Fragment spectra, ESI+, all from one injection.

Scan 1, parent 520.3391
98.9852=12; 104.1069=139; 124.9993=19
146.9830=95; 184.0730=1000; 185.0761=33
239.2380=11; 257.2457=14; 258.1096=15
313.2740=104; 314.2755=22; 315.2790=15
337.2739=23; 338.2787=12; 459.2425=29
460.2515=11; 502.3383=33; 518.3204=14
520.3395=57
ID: Tentatively the lipid LPC 18:2 (C26H50NO7P, [M+H]+). tR 5.8 min.
Peak formulas, by exact mass: 520.3395: C26H51NO7P+ precursor | 313.2740: C19H37O3+ | 184.0730: C5H15NO4P+ | 146.9830: C4H4O4P+ | 104.1069: C5H14NO+

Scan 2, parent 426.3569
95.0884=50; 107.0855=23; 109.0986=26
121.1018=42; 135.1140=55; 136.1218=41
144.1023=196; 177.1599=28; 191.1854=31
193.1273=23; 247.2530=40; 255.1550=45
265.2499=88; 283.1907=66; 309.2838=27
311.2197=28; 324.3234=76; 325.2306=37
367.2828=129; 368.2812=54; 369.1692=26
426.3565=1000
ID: The ion is C25H48NO4+. tR 6.2 min.

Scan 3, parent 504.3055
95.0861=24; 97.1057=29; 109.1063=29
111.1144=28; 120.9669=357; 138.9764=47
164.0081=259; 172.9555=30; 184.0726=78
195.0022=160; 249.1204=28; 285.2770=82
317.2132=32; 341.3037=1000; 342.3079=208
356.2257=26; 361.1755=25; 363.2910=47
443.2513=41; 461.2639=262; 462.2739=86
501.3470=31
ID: Probably LPE 18:0, C23H48NO7P, as [M+Na]+. tR 6.2 min.
Peak formulas, by exact mass: 461.2639: C21H43NaO7P+ (loss of C2H5N) | 443.2513: C21H41NaO6P+ (loss of C2H7NO) | 341.3037: C21H41O3+ (loss of C2H7NNaO4P) | 195.0022: C3H9NaO6P+ | 164.0081: C2H8NNaO4P+

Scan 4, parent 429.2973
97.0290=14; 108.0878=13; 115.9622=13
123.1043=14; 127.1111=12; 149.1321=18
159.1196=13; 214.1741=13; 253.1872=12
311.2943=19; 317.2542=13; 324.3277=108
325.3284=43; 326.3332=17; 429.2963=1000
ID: Fragments with one fitting formula: 149.1321 C11H17+, 127.1111 C8H15O+. No confident formula. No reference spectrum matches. tR 6.4 min.

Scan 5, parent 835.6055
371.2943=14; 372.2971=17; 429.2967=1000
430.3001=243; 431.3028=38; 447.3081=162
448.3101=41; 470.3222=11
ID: Ion formula probably C50H84NaO8+. tR 6.4 min.
Peak formulas, by exact mass: 447.3081: C25H44NaO5+ | 429.2967: C25H42NaO4+

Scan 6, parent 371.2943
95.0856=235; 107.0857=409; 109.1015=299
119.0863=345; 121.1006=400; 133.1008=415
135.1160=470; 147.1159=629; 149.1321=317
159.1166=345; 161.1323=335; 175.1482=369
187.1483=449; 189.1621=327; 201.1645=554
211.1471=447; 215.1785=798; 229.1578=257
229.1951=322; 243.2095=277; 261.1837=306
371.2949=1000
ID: [M+H-2H2O]+ of C25H42O4; probably Methyl Deoxycholate, COC(=O)CCC(C)C1CCC2C3CCC4CC(O)CCC4(C)C3CC(O)C12C or a near isomer. tR 6.4 min.
Peak formulas, by exact mass: 371.2949: C25H39O2+ precursor | 261.1837: C17H25O2+ (loss of C8H14) | 243.2095: C18H27+ (loss of C7H12O2) | 229.1951: C17H25+ (loss of C8H14O2) | 229.1578: C16H21O+ (loss of C9H18O) | 215.1785: C16H23+ (loss of C9H16O2) | 211.1471: C16H19+ (loss of C9H20O2) | 187.1483: C14H19+ (loss of C11H20O2) | 175.1482: C13H19+ (loss of C12H20O2) | 161.1323: C12H17+ | 159.1166: C12H15+ | 149.1321: C11H17+ | 147.1159: C11H15+ | 135.1160: C10H15+ | 133.1008: C10H13+ | 121.1006: C9H13+ | 119.0863: C9H11+ | 109.1015: C8H13+ | 107.0857: C8H11+ | 95.0856: C7H11+
Ranked candidates: Methyl Deoxycholate, COC(=O)CCC(C)C1CCC2C3CCC4CC(O)CCC4(C)C3CC(O)C12C as [M+H-2H2O]+ (0.47) | COC(=O)CCC(C)C1CCC2C3C(O)CC4CC(O)CCC4(C)C3CCC12C as [M+H-2H2O]+ (0.06) | COC(=O)CCC(C)C1CCC2C3CCC4C=CCCC4(C)C3CC(O)C12C as [M+H-H2O]+ (0.05) | COC(=O)CCC(C)C1CCC2C3CCC4CC(O)CCC4(C)C3C(O)CC12C as [M+H-2H2O]+ (0.05) | CC(CCC(=O)O)C1(C)CCC2C3C(O)CC4CC(O)CCC4(C)C3CCC21C as [M+H-2H2O]+ (0.03) | other (0.34)

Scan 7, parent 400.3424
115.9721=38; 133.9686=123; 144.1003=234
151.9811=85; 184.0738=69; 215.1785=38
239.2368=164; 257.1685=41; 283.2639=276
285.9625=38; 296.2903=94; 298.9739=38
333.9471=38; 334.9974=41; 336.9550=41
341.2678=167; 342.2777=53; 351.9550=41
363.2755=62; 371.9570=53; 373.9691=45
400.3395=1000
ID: The ion is C23H46NO4+. tR 6.0 min.

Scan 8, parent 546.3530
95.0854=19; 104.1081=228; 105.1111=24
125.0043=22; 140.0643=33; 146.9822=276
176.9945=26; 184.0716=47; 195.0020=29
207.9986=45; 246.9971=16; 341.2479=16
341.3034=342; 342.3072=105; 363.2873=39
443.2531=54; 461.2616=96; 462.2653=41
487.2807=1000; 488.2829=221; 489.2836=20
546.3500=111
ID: Tentatively the lipid LPC 18:0 (C26H54NO7P, [M+Na]+). tR 6.4 min.

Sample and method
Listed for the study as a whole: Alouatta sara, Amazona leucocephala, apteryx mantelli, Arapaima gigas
Acquired on: maXis
Method: positive ESI, C18, maXis qTOF
Extract: methanol (100%)
Material: gall bladder
Order: primates
Title: BileAcid - AnimalExtracts 88 positive
Tags: bile acid, animal extract
Repository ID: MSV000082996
